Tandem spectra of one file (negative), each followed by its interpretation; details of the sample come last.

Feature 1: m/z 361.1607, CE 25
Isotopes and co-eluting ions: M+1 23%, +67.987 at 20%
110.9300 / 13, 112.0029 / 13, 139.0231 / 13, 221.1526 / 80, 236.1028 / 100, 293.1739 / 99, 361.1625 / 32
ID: Tentative composition C18H26NaO6-. This ion alone may not settle the call. (p = 0.56). Eluted at 17.0 min.
Peaks:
139.0231 C3H7O6-
221.1526 C14H21O2- (C4H5NaO4 lost)
236.1028 C13H16O4-•
293.1739 C17H25O4- (CHNaO2 lost)
361.1625 C18H26NaO6- (precursor)

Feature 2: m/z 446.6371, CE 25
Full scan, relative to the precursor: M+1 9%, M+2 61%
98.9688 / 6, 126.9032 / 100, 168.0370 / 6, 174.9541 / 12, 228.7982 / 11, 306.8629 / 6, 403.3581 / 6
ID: Reads as inorganic or metal-containing ion. A better scan would help confirm this. (p = 0.78). Eluted at 16.9 min.

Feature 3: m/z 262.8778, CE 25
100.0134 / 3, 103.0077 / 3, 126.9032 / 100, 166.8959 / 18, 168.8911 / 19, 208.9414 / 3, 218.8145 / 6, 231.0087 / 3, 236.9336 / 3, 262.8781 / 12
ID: Reads as inorganic or metal-containing ion. (p = 0.80). Eluted at 16.9 min.

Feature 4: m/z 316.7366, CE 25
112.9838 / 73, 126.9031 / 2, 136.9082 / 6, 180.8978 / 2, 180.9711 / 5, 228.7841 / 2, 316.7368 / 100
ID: Reads as inorganic or metal-containing ion. (p = 0.80) The spectrum may be mixed. Eluted at 17.0 min.

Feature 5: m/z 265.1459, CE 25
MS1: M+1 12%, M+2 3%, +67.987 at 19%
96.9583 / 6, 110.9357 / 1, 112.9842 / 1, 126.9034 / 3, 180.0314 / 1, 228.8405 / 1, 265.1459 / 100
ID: Reads as inorganic or metal-containing ion. (p = 0.80). Eluted at 17.0 min.

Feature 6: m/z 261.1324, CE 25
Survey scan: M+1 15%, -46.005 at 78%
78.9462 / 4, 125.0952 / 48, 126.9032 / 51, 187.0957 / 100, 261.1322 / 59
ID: Tentative composition C12H21O6-. A better scan would help confirm this. (p = 0.83). Eluted at 16.9 min.
Peaks:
125.0952 C8H13O- (C4H8O5 lost)
187.0957 C9H15O4- (C3H6O2 lost)
261.1322 C12H21O6- (precursor)

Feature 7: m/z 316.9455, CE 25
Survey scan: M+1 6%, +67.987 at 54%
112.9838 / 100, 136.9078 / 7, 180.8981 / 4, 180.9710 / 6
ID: Reads as inorganic or metal-containing ion. (p = 0.65). Eluted at 16.9 min.

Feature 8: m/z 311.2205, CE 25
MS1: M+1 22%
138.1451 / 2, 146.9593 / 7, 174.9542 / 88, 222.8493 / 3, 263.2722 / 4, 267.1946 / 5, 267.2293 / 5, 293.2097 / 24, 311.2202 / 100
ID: Tentative composition C18H31O4-. Eluted at 17.0 min.

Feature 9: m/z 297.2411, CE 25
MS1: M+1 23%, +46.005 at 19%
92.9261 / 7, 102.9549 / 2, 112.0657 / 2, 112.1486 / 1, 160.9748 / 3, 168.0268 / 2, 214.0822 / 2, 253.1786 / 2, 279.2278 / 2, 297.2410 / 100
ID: Reads as inorganic or metal-containing ion. (p = 0.80). Eluted at 17.0 min.

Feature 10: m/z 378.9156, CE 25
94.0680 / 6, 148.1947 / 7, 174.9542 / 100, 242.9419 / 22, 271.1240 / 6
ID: Reads as inorganic or metal-containing ion. (p = 0.65) The spectrum may be mixed. Eluted at 16.9 min.

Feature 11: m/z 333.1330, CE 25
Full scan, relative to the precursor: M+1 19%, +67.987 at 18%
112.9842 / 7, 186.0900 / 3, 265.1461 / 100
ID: [M-H+HCOONa]- of C12H26O4S; a weak lead is Dodecyl sulfate, CCCCCCCCCCCCOS(=O)(=O)O or something close to it. This ion alone may not settle the call. (p = 0.66). Eluted at 16.9 min.
Peaks:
112.9842 C2H2NaO4-
265.1461 C12H25O4S- (CHNaO2 lost)

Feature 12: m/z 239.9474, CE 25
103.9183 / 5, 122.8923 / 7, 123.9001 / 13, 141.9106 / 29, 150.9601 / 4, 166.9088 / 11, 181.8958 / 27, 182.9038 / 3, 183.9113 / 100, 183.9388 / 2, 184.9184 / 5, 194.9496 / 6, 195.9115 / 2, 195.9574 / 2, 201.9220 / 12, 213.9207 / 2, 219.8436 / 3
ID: Reads as inorganic or metal-containing ion. (p = 0.80) The spectrum may be mixed. Eluted at 16.9 min.

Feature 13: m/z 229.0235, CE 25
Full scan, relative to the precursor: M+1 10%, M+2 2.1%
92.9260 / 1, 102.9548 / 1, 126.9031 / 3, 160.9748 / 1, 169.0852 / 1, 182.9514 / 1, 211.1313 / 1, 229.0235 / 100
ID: Reads as inorganic or metal-containing ion. (p = 0.80). Eluted at 16.9 min.

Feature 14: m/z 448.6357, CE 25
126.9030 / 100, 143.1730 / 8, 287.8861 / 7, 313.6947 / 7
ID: Reads as inorganic or metal-containing ion. (p = 0.65). Eluted at 16.9 min.

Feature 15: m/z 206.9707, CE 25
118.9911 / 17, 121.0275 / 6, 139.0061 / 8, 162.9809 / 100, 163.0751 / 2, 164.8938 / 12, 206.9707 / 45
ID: Reads as inorganic or metal-containing ion. (p = 0.80). Eluted at 17.0 min.

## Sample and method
Species: Mus musculus
MS platform: Thermo Q Exactive Plus Orbitrap
Method: negative mode, reversed phase C18
Time: 16 weeks
Material: liver
Genotype: LBP overexpression knock-in (LBP KI/KI)
Treatment: high-fat diet
Sample: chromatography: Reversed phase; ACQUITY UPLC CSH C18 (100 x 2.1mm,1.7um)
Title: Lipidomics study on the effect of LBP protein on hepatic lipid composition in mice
